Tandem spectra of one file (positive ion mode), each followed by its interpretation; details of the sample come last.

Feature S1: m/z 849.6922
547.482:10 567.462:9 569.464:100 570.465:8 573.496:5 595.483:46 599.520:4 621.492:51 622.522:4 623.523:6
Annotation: The ion is C53H94NaO6+. This ion alone may not settle the call. Eluted at 26.7 min.

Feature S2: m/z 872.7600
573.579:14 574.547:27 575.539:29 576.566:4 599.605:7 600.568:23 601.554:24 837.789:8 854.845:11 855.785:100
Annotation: The ion is C55H100NO6+. The selected precursor is its M+2 isotope peak. Eluted at 26.8 min.

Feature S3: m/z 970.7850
339.263:17 623.501:13[C41H67O4+] 625.534:100[C45H69O+] 627.553:6 647.529:6 649.541:69[C40H73O6+] 651.578:5 671.524:13[C42H71O6+] 697.611:6[C46H81O4+] 953.770:50
Annotation: Tentative composition C63H104NO6+. Eluted at 26.8 min.

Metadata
Organism: Homo sapiens
Acquired on: LTQ Velos ETD
Run details: clinical group: undiagnosed disease network participant (proband or relative); method: LC-MS/MS lipidomics positive mode; material: blood plasma
Data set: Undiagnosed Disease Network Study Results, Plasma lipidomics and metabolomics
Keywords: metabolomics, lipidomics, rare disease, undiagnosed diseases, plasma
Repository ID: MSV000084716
